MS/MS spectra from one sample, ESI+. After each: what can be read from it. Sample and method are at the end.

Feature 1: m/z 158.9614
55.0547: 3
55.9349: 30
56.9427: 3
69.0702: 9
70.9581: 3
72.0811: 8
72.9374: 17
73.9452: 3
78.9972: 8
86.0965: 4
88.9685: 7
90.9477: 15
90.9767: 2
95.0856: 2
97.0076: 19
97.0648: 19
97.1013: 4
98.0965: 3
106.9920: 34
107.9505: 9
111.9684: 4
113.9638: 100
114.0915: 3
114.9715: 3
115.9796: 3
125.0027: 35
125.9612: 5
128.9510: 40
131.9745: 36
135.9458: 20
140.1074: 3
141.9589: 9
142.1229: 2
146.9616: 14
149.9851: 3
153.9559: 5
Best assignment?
Reads as inorganic or metal-containing ion. RT = 133 s

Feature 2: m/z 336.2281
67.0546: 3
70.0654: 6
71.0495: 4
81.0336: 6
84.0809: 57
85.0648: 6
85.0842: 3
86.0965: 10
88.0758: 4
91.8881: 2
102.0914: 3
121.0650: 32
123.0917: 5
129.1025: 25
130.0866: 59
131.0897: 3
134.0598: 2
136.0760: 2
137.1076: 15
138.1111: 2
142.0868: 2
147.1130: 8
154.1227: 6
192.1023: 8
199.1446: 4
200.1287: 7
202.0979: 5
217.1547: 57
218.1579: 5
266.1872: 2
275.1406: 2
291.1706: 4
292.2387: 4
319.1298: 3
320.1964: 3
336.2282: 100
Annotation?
C18H30N3O3+; most likely C18H29N3O3 as [M+H]+. No structure assigned. This scan alone may not settle the call. RT = 133 s.
Ranked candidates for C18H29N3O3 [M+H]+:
- CC(=O)NCCCCNCCCNC(=O)CCc1ccc(O)cc1 (in silico), p=0.16
- none of these, p=0.84

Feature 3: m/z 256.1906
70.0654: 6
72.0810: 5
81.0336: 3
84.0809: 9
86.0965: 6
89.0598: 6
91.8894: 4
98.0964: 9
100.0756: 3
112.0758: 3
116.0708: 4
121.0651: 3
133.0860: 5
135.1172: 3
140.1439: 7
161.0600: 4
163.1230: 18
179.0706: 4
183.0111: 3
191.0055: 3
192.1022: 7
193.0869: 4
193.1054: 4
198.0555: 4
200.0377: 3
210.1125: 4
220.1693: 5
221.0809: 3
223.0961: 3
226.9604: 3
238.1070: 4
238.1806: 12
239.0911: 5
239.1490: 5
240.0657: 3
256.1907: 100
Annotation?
Mass differences fit H2O to 238.1806, 2 H2O to 220.1693. Ion formula probably C14H26NO3+. RT = 128 s

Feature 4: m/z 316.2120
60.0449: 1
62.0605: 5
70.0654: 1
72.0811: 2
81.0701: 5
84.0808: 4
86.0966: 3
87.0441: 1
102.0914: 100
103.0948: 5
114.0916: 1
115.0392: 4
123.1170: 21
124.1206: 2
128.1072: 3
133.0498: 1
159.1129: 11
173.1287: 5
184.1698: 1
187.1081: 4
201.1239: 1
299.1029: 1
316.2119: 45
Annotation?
C16H30NO5+; most likely C16H29NO5 as [M+H]+. No structure assigned. RT = 124 s.
Ranked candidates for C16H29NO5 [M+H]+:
- COC(=O)CCC(=O)OCCN1C(C)(C)CC(O)CC1(C)C, p=0.11
- CC1(C)CC(OC(=O)CCCC(=O)O)CC(C)(C)N1CCO (in silico), p=0.03
- COC(=O)CCC(=O)OC1CC(C)(C)N(CCO)C(C)(C)C1 (in silico), p=0.03
- none of these, p=0.83

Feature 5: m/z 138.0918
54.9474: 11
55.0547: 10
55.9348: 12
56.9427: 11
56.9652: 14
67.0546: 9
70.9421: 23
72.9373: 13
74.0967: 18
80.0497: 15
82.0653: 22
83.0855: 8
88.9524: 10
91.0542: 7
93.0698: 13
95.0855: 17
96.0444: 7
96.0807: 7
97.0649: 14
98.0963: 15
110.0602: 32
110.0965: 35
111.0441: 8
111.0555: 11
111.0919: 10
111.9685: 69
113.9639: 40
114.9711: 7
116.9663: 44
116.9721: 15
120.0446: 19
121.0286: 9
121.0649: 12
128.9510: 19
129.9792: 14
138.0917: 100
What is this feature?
Mass differences fit CO to 110.0965, C2H4 to 110.0602, HNCO to 95.0855, CH3NO to 93.0698. Ion formula probably C8H12NO+. This scan alone may not settle the call. RT = 133 s

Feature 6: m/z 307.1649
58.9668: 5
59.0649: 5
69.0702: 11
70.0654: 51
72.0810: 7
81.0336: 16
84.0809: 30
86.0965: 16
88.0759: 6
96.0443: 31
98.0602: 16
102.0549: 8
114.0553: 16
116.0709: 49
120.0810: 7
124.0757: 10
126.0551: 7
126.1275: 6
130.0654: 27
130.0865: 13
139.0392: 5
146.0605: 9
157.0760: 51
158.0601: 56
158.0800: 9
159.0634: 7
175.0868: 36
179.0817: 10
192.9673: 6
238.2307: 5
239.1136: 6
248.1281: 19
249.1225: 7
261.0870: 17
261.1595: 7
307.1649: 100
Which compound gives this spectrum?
Mass differences fit CH2O2 to 261.1595. C16H23N2O4+; most likely C16H22N2O4 as [M+H]+. No structure assigned. This scan alone may not settle the call. RT = 128 s

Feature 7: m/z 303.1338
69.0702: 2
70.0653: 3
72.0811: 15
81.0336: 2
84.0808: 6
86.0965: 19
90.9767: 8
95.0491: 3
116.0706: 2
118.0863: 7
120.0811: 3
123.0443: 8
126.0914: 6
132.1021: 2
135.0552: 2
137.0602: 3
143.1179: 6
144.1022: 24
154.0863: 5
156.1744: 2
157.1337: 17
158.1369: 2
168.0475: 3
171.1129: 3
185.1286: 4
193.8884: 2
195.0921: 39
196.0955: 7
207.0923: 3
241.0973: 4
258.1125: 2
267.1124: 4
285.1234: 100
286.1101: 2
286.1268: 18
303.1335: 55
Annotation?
Mass differences fit H2O to 285.1234. Tentatively Aspergillspin B, OCC(O)C(O)CC(O)c1nccc2c1[nH]c1ccccc12 (C16H18N2O4, [M+H]+). RT = 130 s.
Ranked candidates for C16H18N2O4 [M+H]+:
- Aspergillspin B, OCC(O)C(O)CC(O)c1nccc2c1[nH]c1ccccc12, p=0.61
- none of these, p=0.39

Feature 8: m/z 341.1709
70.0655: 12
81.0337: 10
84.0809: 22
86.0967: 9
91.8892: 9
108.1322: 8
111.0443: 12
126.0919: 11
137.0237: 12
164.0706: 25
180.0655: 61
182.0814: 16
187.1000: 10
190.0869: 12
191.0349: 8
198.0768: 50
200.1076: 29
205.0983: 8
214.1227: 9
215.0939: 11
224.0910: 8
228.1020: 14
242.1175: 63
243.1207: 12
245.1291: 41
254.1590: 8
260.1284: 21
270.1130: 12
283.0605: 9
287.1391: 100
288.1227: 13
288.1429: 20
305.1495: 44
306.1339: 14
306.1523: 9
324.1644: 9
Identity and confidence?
Mass differences fit H2O + NH3 to 306.1339, 2 H2O to 305.1495, 3 H2O to 287.1391. C16H25N2O6+; most likely C16H24N2O6 as [M+H]+. No structure assigned. RT = 131 s

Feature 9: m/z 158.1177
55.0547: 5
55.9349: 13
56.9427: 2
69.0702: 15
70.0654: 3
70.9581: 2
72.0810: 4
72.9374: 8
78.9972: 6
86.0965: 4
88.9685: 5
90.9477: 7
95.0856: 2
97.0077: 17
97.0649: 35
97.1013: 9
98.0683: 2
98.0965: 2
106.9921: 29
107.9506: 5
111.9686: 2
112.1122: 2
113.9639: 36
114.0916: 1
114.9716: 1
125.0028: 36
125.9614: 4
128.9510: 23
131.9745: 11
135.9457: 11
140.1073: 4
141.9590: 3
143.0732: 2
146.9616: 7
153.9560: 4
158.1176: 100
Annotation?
Mass differences fit H2O to 140.1073. C8H16NO2+; most likely C8H15NO2 as [M+H]+. No structure assigned. Some main peaks are unassigned, so the spectrum may be mixed. RT = 125 s

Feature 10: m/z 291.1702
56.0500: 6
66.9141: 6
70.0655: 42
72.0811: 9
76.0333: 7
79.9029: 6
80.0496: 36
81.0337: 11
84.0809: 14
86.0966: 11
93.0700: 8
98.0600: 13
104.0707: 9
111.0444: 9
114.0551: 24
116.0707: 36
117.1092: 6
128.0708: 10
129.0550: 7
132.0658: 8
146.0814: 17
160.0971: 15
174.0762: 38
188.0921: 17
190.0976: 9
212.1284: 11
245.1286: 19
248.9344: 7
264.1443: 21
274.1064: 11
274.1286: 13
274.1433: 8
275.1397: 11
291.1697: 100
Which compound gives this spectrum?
Mass differences fit NH3 to 274.1433, C2H6O to 245.1286. Ion formula probably C16H23N2O3+. RT = 128 s

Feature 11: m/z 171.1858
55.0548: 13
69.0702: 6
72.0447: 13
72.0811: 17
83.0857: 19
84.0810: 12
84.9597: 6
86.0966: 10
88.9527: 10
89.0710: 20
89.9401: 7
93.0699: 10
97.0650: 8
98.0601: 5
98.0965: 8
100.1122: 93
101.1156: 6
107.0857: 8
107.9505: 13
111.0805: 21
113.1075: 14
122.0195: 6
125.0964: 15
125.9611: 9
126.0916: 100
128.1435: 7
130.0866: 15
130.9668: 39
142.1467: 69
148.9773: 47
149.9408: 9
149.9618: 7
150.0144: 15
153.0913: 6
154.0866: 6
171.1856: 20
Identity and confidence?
C10H23N2+; most likely C10H22N2 as [M+H]+. No structure assigned. Some main peaks are unassigned, so the spectrum may be mixed. RT = 125 s

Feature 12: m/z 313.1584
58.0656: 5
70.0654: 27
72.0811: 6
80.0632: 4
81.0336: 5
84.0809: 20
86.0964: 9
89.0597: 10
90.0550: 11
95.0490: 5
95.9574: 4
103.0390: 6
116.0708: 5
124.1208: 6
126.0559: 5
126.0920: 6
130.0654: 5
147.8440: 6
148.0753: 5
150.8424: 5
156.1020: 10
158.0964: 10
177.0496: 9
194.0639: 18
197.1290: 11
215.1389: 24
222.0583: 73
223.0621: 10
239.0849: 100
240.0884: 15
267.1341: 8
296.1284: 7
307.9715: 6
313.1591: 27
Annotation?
By mass alone: 90.0550 C3H8NO2+, 84.0809 C5H10N+, 70.0654 C4H8N+. Commonly read as 84.0809 (lysine or pipecolate immonium), 70.0654 (proline immonium), though other structures fit. Tentative formulas, best first: C15H25N2O3S+, score 0.40. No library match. RT = 126 s

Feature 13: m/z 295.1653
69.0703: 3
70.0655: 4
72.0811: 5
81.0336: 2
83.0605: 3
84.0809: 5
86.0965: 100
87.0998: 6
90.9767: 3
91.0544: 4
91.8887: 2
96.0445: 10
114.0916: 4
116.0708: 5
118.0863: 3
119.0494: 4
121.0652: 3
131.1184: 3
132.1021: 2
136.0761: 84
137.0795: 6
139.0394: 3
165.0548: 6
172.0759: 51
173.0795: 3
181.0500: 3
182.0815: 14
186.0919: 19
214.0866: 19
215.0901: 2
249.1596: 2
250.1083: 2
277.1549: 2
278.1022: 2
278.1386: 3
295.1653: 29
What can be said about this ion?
[M+H]+ of C15H22N2O4; probably H-Leu-Tyr-OH, CC(C)CC(N)C(=O)NC(Cc1ccc(O)cc1)C(=O)O or a near isomer. RT = 126 s.
Ranked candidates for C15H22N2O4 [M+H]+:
- H-Leu-Tyr-OH, CC(C)CC(N)C(=O)NC(Cc1ccc(O)cc1)C(=O)O, p=0.28
- Ile-Tyr, CCC(C)C(N)C(=O)NC(Cc1ccc(O)cc1)C(=O)O, p=0.07
- none of these, p=0.65

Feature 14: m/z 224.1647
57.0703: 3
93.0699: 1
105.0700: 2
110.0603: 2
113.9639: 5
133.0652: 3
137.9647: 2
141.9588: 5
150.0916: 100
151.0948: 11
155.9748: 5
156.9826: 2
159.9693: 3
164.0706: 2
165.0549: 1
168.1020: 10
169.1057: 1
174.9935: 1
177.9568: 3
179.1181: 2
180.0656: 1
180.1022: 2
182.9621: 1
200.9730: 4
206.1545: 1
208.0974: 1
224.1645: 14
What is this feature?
Mass differences fit C4H8 to 168.1020. [M+H]+ of C13H21NO2; a weak lead is 4-[2-(tert-butylamino)-1-hydroxyethyl]-2-methylphenol, Cc1cc(C(O)CNC(C)(C)C)ccc1O or something close to it. RT = 124 s.
Ranked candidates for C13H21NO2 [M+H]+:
- 4-[2-(tert-butylamino)-1-hydroxyethyl]-2-methylphenol, Cc1cc(C(O)CNC(C)(C)C)ccc1O, p=0.44
- none of these, p=0.56

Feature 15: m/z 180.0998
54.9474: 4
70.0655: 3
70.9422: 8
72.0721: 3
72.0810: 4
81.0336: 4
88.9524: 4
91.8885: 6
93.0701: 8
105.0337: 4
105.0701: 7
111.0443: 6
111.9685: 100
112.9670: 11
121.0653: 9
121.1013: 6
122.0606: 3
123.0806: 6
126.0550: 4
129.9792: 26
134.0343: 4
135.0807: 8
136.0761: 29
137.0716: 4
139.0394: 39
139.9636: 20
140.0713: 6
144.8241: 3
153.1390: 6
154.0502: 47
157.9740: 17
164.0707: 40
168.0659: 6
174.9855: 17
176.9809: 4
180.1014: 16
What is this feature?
Ion formula probably C8H15NNaO2+. Another ion of the same compound would help confirm this. Some main peaks are unassigned, so the spectrum may be mixed. RT = 127 s

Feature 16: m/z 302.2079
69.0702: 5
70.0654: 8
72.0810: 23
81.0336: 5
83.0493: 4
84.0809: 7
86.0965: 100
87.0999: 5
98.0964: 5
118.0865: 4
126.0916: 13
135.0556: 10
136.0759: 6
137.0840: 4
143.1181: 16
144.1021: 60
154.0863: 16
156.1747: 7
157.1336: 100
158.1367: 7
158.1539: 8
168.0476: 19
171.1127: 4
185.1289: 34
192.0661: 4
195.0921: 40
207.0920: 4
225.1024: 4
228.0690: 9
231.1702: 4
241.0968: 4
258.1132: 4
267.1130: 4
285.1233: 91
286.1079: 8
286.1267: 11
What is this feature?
C14H28N3O4+; most likely C14H27N3O4 as [M+H]+. No structure assigned. This scan alone may not settle the call. RT = 129 s
